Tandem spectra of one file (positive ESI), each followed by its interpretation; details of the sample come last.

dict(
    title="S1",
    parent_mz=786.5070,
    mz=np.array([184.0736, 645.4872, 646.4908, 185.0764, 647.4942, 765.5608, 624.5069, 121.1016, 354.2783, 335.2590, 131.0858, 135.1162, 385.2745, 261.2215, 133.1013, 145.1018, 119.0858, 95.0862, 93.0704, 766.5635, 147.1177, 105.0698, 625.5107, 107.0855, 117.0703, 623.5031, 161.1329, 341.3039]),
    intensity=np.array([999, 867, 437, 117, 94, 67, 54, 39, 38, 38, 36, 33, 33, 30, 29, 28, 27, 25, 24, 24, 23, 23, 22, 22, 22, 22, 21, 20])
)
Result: Tentative composition C43H74NNaO8P+. Likely class: Glycerophospholipids. This ion alone may not settle the call. Estimated probability 0.89. Eluted at 9.9 min.

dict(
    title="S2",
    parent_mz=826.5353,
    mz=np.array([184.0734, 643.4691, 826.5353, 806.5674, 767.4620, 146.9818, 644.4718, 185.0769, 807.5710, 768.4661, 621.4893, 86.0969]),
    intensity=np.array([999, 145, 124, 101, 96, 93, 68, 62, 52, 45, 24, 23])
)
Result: Composition C46H78NNaO8P+; not identified further. Likely class: Glycerophospholipids. This scan alone may not settle the call. Estimated probability 0.93. Eluted at 10.4 min.
Peak formulas, by exact mass: 826.5353 C46H78NNaO8P+ (precursor); 767.4620 C43H69NaO8P+ loss of C3H9N; 146.9818 C2H5NaO4P+

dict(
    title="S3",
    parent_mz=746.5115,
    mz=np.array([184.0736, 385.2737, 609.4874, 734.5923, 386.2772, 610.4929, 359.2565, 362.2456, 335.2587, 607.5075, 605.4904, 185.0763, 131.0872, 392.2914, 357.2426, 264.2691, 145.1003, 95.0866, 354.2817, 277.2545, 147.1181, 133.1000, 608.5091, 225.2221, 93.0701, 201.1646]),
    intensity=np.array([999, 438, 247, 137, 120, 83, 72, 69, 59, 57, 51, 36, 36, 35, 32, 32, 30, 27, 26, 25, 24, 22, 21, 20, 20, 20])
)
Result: Tentative composition C43H73NO7P+. Likely class: Glycerophospholipids. Estimated probability 0.87. Eluted at 10.5 min.
Peak formulas, by exact mass: 362.2456 C18H37NO4P+; 335.2587 C21H35O3+

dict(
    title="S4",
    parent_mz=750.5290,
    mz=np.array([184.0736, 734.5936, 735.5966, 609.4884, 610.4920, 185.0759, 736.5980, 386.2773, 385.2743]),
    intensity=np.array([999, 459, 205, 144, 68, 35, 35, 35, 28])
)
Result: Likely the lipid PC 31:1;O2 (C39H76NO10P, [M+H]+). Estimated probability 0.79. Eluted at 10.5 min.
Peak formulas, by exact mass: 609.4884 C33H70O7P+

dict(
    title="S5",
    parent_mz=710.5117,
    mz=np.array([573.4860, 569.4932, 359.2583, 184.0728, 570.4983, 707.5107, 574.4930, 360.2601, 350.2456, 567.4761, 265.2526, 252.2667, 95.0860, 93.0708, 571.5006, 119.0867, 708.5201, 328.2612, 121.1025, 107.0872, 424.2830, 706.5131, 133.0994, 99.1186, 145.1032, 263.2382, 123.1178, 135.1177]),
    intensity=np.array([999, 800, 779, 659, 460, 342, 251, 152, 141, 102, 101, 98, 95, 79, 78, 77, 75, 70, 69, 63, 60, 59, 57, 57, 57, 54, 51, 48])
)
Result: Tentative composition C40H73NO7P+. Likely class: Glycerophospholipids. Estimated probability 0.81. Eluted at 10.6 min.
Peak formulas, by exact mass: 569.4932 C38H65O3+; 567.4761 C31H68O6P+; 424.2830 C20H43NO6P+; 359.2583 C23H35O3+; 350.2456 C17H37NO4P+; 265.2526 C18H33O+; 263.2382 C18H31O+; 135.1177 C10H15+; 123.1178 C9H15+; 119.0867 C9H11+; 95.0860 C7H11+; 93.0708 C7H9+

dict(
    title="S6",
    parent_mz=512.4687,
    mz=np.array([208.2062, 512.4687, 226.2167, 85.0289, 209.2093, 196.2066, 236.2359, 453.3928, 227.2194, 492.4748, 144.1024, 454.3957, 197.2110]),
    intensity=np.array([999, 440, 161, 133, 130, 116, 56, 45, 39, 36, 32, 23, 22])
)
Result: Tentative composition C31H62NO4+. Estimated probability 0.81. Eluted at 10.8 min.
Peak formulas, by exact mass: 512.4687 C31H62NO4+ (precursor); 226.2167 C14H28NO+; 208.2062 C14H26N+; 196.2066 C13H26N+; 85.0289 C4H5O2+

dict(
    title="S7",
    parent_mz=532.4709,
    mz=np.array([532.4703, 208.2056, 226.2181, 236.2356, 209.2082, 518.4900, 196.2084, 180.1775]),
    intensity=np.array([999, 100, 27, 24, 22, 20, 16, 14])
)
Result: Tentatively the lipid Cer 32:1;O2 (C32H63NO3, [M+Na]+). Estimated probability 0.59. Eluted at 10.8 min.
Peak formulas, by exact mass: 532.4703 C32H63NNaO3+ (precursor); 236.2356 C14H31NNa+; 208.2056 C14H26N+

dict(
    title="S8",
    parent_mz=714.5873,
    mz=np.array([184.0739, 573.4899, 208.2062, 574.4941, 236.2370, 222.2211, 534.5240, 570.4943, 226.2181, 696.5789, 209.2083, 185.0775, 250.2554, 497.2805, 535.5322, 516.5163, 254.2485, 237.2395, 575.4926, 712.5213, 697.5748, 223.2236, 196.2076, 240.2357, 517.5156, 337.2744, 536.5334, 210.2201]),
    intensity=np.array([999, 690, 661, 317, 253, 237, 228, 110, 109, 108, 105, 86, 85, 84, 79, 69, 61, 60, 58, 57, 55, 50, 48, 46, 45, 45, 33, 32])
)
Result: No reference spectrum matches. No formula scored well. Mass differences fit H2O to 696.5789, C6H12O6 to 534.5240. Eluted at 10.9 min.

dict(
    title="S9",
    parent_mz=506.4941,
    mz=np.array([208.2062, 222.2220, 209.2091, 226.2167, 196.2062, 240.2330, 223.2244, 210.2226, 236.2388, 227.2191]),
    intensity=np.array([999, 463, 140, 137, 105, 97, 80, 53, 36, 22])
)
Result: Tentative composition C33H64NO2+. Likely class: Sphingolipids. Estimated probability 0.90. Eluted at 11.1 min.
Peak formulas, by exact mass: 240.2330 C15H30NO+; 226.2167 C14H28NO+; 222.2220 C15H28N+; 210.2226 C14H28N+; 208.2062 C14H26N+; 196.2062 C13H26N+

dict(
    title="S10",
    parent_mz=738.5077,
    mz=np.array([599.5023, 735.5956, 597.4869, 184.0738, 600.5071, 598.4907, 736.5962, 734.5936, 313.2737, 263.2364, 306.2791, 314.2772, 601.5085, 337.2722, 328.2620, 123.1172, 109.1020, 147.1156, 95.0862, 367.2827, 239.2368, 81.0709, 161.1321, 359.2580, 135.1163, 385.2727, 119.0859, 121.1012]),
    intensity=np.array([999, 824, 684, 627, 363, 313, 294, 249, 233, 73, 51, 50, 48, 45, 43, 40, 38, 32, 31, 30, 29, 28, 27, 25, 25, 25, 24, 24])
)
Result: Composition C41H73NO8P+; not identified further. Eluted at 11.1 min.

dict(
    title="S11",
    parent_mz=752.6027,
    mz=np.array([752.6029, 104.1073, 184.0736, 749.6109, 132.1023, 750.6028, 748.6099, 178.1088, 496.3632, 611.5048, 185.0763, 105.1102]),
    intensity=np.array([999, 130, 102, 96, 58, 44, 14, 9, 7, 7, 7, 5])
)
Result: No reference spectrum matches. No formula scored well. Low-mass fragments fit 132.1023 C6H14NO2+, 104.1073 C5H14NO+. Commonly read as 104.1073 (choline), though other structures fit. Eluted at 11.3 min.

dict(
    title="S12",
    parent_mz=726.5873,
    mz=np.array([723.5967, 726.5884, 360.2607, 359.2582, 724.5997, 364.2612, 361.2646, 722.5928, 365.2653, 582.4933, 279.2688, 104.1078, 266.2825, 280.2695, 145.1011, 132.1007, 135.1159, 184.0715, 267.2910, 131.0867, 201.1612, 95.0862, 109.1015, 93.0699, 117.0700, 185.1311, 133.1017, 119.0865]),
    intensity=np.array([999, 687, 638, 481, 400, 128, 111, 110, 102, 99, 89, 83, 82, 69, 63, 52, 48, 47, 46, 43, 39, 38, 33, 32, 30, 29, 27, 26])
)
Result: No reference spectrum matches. No formula scored well. Low-mass fragments fit 145.1011 C11H13+, 104.1078 C5H14NO+. Eluted at 11.4 min.

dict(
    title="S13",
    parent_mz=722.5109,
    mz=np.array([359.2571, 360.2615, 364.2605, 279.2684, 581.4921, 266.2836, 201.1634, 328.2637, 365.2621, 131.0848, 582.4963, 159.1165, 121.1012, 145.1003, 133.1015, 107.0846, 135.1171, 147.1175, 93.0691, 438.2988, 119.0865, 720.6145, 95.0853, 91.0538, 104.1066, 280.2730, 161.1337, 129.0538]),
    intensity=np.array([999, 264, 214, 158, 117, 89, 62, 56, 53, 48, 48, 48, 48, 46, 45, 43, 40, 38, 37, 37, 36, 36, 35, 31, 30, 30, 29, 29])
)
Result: Composition C41H73NO7P+; not identified further. Eluted at 11.4 min.

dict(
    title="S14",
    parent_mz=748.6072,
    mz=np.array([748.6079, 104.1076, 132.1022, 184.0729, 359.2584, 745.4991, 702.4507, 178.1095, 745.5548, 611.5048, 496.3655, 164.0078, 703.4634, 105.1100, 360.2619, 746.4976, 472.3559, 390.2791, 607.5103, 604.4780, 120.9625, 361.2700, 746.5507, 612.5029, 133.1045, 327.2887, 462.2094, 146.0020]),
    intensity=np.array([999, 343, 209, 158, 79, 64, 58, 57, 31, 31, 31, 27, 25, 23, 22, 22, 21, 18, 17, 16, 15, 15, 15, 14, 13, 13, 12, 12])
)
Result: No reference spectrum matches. No formula scored well. Low-mass fragments fit 132.1022 C6H14NO2+, 104.1076 C5H14NO+. Commonly read as 104.1076 (choline), though other structures fit. Eluted at 11.5 min.

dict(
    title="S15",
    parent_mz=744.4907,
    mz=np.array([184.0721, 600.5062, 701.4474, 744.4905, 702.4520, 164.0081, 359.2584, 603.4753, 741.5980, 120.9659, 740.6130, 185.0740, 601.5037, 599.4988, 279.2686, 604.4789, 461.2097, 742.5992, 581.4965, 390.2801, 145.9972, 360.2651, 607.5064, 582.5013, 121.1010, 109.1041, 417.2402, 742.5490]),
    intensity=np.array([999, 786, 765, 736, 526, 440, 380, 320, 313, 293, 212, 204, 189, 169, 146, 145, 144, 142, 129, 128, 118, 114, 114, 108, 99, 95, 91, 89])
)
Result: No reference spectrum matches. No formula scored well. Low-mass fragments fit 121.1010 C9H13+. Eluted at 11.6 min.

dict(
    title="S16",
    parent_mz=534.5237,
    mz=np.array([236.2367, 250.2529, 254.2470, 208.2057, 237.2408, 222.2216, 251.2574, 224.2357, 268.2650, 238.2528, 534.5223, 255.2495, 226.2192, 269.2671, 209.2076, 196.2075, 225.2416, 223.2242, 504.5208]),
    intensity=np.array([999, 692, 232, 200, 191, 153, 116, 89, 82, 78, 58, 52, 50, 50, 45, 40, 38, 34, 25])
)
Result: Composition C35H68NO2+; not identified further. Eluted at 11.7 min.

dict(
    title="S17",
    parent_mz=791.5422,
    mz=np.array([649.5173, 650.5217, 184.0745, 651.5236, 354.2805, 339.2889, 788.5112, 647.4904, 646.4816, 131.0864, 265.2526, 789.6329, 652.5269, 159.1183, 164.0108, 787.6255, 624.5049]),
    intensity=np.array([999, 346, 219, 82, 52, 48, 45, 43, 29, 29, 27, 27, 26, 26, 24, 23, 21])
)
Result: Composition C45H77NO8P+; not identified further. The selected precursor is its M+1 isotope peak. Eluted at 11.9 min.

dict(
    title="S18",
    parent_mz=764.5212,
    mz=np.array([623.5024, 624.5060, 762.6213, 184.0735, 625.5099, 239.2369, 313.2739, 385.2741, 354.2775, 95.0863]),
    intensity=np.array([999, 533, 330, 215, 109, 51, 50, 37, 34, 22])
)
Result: Composition C43H75NO8P+; not identified further. Eluted at 12.1 min.

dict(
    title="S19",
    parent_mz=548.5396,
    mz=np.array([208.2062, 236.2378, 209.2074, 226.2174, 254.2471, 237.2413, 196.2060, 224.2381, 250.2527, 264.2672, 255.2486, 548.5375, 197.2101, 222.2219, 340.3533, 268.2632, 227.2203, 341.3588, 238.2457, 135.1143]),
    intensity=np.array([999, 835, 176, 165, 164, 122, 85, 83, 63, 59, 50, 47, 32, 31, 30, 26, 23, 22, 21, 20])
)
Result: Tentatively the lipid Cer 36:1;O2 (C36H71NO3, [M+H-H2O]+). Estimated probability 0.58. Eluted at 12.1 min.
Peak formulas, by exact mass: 548.5375 C36H70NO2+ (precursor); 250.2527 C17H32N+; 236.2378 C16H30N+; 226.2174 C14H28NO+; 224.2381 C15H30N+; 208.2062 C14H26N+; 196.2060 C13H26N+

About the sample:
Source given for the study: food metagenome
Instrument: maXis
Study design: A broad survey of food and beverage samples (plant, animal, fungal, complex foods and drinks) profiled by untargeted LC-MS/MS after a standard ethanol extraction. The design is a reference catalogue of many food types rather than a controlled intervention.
Sample: extract: ethanol-water (19:1); material: Shrimp_cooked_NS_as_to_cooking_method; setting: solid material, frozen; method: C18 reverse phase UHPLC, ESI positive, Bruker maXis impact HD
Title: GFOP - Food - Beverage - Data set 1
